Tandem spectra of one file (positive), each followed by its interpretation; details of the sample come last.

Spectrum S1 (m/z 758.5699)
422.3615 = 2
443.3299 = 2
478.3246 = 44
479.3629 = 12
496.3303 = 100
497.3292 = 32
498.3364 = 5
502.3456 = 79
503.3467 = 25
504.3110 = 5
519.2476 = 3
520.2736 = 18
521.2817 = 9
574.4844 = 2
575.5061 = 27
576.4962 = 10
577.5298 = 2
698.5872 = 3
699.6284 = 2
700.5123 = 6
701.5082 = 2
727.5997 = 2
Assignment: Tentative composition C42H81NO8P+. Eluted at 820 s.
Peak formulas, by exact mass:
478.3246: C24H49NO6P+
479.3629: C29H52O3P+
502.3456: C23H53NO8P+
504.3110: C25H47NO7P+
575.5061: C37H67O4+

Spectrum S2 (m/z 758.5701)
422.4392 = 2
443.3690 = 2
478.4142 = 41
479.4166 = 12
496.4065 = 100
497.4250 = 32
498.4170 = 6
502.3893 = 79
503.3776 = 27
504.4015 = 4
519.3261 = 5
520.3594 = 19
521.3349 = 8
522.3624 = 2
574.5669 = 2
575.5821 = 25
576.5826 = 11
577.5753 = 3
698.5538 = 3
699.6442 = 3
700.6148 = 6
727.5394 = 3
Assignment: Tentative composition C42H81NO8P+. This scan alone may not settle the call. Eluted at 821 s.
Peak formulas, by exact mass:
497.4250: C30H57O5+
498.4170: C29H56NO5+

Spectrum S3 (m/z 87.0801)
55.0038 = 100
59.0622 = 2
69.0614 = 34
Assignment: Ion formula C5H11O+; adduct and structure open. This scan alone may not settle the call. Some main peaks are unassigned, so the spectrum may be mixed. Eluted at 821 s.

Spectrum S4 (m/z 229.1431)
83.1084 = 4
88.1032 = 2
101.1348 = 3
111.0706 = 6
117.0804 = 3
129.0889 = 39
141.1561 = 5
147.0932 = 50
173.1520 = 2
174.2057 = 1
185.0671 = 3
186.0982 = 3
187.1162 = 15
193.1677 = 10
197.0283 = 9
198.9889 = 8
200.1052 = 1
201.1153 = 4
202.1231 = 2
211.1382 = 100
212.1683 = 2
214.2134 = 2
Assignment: Ion formula C12H21O4+; adduct and structure open. This scan alone may not settle the call. Some main peaks are unassigned, so the spectrum may be mixed. Eluted at 822 s.

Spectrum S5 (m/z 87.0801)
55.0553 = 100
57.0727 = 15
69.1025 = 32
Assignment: Ion formula C5H11O+; adduct and structure open. This scan alone may not settle the call. Eluted at 822 s.
Possible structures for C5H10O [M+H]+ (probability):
Isovaleraldehyde, CC(C)CC=O: 0.27
2-methylbutanal, CCC(C)C=O: 0.10
3-Pentanone, CCC(=O)CC: 0.10
other: 0.53
Peak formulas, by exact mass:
55.0553: C4H7+ (CH4O lost)

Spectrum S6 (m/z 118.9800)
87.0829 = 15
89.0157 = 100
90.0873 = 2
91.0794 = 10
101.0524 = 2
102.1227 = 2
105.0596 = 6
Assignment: Reads as inorganic or metal-containing ion. This scan alone may not settle the call. Eluted at 823 s.

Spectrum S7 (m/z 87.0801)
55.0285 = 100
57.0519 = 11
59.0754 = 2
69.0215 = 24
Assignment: Tentative composition C5H11O+. This scan alone may not settle the call. Some main peaks are unassigned, so the spectrum may be mixed. Eluted at 823 s.

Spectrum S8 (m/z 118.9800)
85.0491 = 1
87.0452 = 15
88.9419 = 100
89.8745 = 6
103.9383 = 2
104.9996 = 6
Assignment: Reads as inorganic or metal-containing ion. This scan alone may not settle the call. Eluted at 823 s.

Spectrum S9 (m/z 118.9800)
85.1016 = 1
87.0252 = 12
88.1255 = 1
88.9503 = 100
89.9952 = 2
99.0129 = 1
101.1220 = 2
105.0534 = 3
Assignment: Reads as inorganic or metal-containing ion. This scan alone may not settle the call. Eluted at 824 s.

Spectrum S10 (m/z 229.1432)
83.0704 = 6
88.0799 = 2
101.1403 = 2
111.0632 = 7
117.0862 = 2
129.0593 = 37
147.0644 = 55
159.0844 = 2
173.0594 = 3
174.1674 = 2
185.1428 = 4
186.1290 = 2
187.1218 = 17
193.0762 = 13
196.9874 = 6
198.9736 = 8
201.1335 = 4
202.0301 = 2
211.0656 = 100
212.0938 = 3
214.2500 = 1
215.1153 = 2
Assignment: Ion formula C12H21O4+; adduct and structure open. This scan alone may not settle the call. Some main peaks are unassigned, so the spectrum may be mixed. Eluted at 826 s.

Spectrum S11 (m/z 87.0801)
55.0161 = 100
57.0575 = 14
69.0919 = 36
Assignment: Ion formula C5H11O+; adduct and structure open. This scan alone may not settle the call. Some main peaks are unassigned, so the spectrum may be mixed. Eluted at 826 s.

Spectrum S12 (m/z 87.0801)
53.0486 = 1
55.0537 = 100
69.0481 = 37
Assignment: Ion C5H11O+, likely [M+H]+ of C5H10O; structure open. Eluted at 827 s.
Possible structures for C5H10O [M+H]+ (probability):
Isovaleraldehyde, CC(C)CC=O: 0.25
2-methylbutanal, CCC(C)C=O: 0.05
3-Pentanone, CCC(=O)CC: 0.05
other: 0.65
Peak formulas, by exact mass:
55.0537: C4H7+ (CH4O lost)

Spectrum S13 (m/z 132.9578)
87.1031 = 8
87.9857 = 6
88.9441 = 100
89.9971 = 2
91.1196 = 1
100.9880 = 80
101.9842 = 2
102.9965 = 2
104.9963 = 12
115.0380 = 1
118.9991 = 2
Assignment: Reads as inorganic or metal-containing ion. Eluted at 827 s.

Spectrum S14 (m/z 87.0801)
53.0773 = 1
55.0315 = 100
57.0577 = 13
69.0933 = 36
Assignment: Ion formula C5H11O+; adduct and structure open. This scan alone may not settle the call. Some main peaks are unassigned, so the spectrum may be mixed. Eluted at 828 s.

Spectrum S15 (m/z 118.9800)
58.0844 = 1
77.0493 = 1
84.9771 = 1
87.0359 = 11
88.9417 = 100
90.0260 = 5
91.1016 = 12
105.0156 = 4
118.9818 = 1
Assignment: Reads as inorganic or metal-containing ion. This scan alone may not settle the call. Eluted at 829 s.

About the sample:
MS platform: LTQ Orbitrap Velos (Thermo Scientific)
Preparation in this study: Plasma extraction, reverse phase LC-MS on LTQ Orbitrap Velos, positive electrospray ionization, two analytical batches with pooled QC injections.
This injection: run type: pooled QC
Project: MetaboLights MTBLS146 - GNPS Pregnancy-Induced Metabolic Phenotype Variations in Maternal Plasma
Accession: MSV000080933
